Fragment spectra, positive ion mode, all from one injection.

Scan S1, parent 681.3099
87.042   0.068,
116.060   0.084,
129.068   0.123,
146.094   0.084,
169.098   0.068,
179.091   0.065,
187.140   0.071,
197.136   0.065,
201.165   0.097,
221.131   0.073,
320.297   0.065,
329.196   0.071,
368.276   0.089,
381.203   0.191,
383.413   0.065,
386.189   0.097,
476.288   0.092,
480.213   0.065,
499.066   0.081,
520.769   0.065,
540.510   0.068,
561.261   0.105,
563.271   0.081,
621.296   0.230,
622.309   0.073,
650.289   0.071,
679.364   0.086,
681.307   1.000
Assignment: Tentative composition C32H50NaO14+. This scan alone may not settle the call. Retention time: 346 s.

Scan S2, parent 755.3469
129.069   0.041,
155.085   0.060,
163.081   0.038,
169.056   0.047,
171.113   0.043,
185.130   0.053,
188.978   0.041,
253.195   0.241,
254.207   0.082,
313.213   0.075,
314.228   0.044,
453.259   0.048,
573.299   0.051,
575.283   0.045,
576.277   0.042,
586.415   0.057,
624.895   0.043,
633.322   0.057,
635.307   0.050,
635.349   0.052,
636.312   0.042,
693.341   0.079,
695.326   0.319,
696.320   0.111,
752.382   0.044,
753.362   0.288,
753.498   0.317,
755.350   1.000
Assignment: Neutral losses: C2H4O2 to 695.326, C6H12O6 to 575.283. Small ions: 155.085 C12H11+. Retention time: 360 s.

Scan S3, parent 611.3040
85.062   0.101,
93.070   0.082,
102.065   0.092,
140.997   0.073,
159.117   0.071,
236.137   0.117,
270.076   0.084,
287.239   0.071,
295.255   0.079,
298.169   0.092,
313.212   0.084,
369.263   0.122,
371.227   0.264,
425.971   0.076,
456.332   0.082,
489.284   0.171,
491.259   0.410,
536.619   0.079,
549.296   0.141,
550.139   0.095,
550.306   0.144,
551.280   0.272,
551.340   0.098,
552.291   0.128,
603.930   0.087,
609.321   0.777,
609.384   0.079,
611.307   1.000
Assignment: Neutral losses: C2H4O2 to 551.280. Small ions: 159.117 C12H15+, 102.065 C3H8N3O+, 93.070 C7H9+. Retention time: 358 s.

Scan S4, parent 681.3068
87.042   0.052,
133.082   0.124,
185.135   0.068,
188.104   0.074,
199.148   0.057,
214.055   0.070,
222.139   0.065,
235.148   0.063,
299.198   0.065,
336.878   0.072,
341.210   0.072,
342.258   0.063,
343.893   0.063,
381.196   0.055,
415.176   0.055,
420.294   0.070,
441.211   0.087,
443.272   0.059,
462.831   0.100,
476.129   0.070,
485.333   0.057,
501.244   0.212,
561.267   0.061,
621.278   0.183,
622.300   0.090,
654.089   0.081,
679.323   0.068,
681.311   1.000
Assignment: Tentative composition C32H50NaO14+. This scan alone may not settle the call. Retention time: 348 s.

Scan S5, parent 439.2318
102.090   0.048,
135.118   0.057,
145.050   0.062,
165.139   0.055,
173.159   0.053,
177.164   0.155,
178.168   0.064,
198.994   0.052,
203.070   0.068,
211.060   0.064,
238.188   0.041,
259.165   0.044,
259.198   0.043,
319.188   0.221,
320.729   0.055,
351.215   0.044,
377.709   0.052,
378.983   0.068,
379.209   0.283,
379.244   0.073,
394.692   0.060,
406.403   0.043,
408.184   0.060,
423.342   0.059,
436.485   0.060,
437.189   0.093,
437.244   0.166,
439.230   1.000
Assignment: Tentative composition C21H36NaO8+. This scan alone may not settle the call. Retention time: 347 s.

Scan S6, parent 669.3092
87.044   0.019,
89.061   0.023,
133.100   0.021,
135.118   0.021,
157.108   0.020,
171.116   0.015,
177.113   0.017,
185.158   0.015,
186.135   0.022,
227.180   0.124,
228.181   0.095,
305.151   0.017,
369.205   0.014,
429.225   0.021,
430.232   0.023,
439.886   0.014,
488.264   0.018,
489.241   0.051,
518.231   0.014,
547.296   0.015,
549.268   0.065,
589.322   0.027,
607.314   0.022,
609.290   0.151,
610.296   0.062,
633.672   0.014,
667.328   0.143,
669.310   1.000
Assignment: Tentative composition C31H50NaO14+. Estimated probability 0.71. Retention time: 352 s.
Annotated peaks: 87.044 C4H7O2+; 171.116 C13H15+; 227.180 C17H23+; 369.205 C21H30NaO4+; 429.225 C23H34NaO6+; 430.232 C23H35NaO6+•; 547.296 C23H47O14+; 589.322 C29H49O12+ loss of C2HNaO2; 669.310 C31H50NaO14+ precursor

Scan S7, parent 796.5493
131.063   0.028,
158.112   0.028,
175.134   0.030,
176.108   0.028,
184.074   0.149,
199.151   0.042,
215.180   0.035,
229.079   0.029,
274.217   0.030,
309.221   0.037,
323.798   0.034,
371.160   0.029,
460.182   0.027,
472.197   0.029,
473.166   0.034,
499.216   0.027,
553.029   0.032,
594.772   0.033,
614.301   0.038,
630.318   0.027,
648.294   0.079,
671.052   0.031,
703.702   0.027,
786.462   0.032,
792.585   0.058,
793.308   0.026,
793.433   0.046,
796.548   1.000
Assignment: Tentative composition C44H79NO9P+. Retention time: 355 s.

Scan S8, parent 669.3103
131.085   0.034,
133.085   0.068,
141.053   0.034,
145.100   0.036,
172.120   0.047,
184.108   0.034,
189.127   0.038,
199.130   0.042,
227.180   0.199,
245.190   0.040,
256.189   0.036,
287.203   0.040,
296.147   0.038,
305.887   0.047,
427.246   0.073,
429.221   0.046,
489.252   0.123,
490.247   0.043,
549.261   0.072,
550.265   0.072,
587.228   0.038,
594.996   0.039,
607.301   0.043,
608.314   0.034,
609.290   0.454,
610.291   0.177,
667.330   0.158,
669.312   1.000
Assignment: Tentative composition C31H50NaO14+. This scan alone may not settle the call. Estimated probability 0.88. Retention time: 351 s.
Annotated peaks: 131.085 C10H11+; 133.085 C6H13O3+; 141.053 C5H10NaO3+; 189.127 C13H17O+; 199.130 C9H20NaO3+; 227.180 C17H23+; 245.190 C17H25O+; 427.246 C24H36NaO5+; 429.221 C23H34NaO6+; 489.252 C20H41O13+; 587.228 C25H40NaO14+ loss of C6H10; 669.312 C31H50NaO14+ precursor

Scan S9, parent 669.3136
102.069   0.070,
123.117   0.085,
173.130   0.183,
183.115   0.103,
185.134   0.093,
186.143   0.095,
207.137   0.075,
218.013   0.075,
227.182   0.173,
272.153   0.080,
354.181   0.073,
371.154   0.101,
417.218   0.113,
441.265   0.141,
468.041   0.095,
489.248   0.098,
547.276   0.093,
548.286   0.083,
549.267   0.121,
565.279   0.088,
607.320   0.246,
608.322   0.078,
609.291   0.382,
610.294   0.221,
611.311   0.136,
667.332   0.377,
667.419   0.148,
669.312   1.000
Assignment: Tentative composition C31H50NaO14+. This scan alone may not settle the call. Retention time: 350 s.

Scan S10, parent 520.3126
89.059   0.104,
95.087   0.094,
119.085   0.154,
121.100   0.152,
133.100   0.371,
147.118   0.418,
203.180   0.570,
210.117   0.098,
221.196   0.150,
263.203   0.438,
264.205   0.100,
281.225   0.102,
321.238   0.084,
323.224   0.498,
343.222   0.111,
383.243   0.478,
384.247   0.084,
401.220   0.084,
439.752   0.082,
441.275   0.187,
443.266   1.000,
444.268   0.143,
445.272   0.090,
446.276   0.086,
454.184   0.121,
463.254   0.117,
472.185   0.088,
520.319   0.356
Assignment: The ion is C25H46NO10+. This scan alone may not settle the call. Retention time: 358 s.

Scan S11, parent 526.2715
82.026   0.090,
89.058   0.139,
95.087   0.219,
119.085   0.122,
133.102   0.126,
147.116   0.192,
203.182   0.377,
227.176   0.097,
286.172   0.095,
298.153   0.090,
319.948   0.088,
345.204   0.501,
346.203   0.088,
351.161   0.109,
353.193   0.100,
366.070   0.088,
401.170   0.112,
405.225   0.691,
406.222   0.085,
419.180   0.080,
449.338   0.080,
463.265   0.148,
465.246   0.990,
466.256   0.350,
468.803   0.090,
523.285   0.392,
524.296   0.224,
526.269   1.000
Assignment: Small ions: 133.102 C10H13+, 119.085 C9H11+. Retention time: 356 s.

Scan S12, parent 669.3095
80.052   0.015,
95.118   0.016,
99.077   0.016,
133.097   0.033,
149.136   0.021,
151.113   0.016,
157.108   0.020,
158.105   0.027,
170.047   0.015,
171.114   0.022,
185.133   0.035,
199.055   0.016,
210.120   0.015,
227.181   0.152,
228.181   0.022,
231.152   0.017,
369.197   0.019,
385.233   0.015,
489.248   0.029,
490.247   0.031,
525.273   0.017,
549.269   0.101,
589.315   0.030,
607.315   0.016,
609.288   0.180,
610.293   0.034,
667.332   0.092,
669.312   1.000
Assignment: Tentative composition C31H50NaO14+. This scan alone may not settle the call. Retention time: 352 s.

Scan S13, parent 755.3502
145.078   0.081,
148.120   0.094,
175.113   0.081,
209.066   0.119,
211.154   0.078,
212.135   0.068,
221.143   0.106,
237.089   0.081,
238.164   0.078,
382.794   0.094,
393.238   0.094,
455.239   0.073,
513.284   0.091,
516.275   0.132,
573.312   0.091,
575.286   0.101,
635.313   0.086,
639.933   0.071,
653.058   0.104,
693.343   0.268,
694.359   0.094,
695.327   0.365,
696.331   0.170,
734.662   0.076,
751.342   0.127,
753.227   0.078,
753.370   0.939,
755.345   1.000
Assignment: Neutral losses: C2H4O2 to 695.327, C6H12O6 to 575.286. Retention time: 352 s.

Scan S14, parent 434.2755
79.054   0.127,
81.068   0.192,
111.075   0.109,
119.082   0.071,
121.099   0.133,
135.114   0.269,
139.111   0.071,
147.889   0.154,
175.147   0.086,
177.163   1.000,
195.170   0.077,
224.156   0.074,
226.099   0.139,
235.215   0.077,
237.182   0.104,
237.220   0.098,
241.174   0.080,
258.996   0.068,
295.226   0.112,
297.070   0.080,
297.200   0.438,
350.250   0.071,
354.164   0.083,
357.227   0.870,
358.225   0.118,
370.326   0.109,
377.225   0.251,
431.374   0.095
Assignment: Likely formula C21H36O8 ([M+NH4]+, ion C21H40NO8+). Estimated probability 0.79. Retention time: 351 s.
Annotated peaks: 79.054 C6H7+; 139.111 C9H15O+; 175.147 C13H19+; 177.163 C13H21+; 226.099 C15H14O2+•; 237.220 C16H29O+; 295.226 C18H31O3+; 357.227 C19H33O6+ loss of C2H7NO2

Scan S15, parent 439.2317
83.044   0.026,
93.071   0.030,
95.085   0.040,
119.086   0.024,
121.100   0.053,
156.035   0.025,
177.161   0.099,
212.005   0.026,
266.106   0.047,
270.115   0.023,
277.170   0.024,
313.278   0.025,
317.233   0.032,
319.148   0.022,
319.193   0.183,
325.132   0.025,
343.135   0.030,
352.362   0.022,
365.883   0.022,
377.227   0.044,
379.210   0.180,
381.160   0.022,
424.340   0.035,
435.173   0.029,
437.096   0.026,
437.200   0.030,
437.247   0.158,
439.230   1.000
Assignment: Tentative composition C21H36NaO8+. This scan alone may not settle the call. Retention time: 348 s.

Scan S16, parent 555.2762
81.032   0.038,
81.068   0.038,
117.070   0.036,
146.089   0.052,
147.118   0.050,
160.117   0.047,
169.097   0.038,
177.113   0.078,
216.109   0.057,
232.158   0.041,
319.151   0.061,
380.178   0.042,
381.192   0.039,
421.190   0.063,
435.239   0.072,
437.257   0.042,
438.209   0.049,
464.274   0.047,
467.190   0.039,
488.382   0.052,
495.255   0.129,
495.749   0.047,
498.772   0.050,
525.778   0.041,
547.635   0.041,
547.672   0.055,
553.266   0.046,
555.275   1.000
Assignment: Neutral losses: C2H4O2 to 495.255. Small ions: 117.070 C9H9+. Retention time: 353 s.

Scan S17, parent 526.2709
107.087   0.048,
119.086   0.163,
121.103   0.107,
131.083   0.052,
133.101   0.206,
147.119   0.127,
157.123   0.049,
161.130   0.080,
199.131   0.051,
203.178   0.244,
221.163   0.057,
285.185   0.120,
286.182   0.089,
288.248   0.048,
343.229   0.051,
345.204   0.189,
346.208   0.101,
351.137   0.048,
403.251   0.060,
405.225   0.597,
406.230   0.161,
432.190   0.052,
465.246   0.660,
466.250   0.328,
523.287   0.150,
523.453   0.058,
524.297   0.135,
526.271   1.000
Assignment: Neutral losses: C6H12O6 to 346.208. Small ions: 157.123 C9H17O2+, 133.101 C10H13+, 119.086 C9H11+. Retention time: 357 s.

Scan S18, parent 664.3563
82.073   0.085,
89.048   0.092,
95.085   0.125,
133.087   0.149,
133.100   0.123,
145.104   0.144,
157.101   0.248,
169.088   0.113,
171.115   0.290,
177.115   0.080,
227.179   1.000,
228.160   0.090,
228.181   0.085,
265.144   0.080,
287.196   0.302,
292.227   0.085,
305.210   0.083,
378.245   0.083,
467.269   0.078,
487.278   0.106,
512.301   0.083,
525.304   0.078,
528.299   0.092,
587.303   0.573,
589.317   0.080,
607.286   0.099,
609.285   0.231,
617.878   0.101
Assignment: Tentative composition C31H54NO14+. Another ion of the same compound would help confirm this. Estimated probability 0.73. Retention time: 352 s.
Annotated peaks: 95.085 C7H11+; 157.101 C12H13+; 169.088 C12H11N+•; 227.179 C17H23+; 228.160 C12H22NO3+; 265.144 C15H21O4+; 292.227 C18H30NO2+; 305.210 C19H29O3+; 487.278 C24H41NO9+•; 512.301 C30H42NO6+; 525.304 C28H45O9+; 528.299 C23H46NO12+; 587.303 C29H47O12+ loss of C2H7NO2

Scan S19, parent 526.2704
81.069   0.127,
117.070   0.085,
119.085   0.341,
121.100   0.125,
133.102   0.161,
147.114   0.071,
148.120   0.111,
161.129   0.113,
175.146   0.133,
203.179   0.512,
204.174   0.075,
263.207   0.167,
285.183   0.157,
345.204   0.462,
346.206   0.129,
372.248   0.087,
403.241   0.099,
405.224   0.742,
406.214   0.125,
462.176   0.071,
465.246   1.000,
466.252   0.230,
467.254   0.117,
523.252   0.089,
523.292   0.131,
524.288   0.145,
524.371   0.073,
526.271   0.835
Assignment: Small ions: 121.100 C9H13+, 119.085 C9H11+, 117.070 C9H9+, 81.069 C6H9+. Retention time: 358 s.

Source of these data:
Species: Homo sapiens
Acquired on: maXis impact HD
Study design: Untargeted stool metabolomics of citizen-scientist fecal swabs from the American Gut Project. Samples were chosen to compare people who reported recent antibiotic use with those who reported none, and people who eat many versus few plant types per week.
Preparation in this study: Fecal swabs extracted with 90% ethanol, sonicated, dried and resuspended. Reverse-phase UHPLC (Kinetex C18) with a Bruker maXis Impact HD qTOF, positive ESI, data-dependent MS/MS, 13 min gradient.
Material: stool (fecal swab)
Extract: 90% ethanol-water
Method: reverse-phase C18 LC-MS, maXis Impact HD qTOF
Title: American Gut Phase 1 - Metabolomics
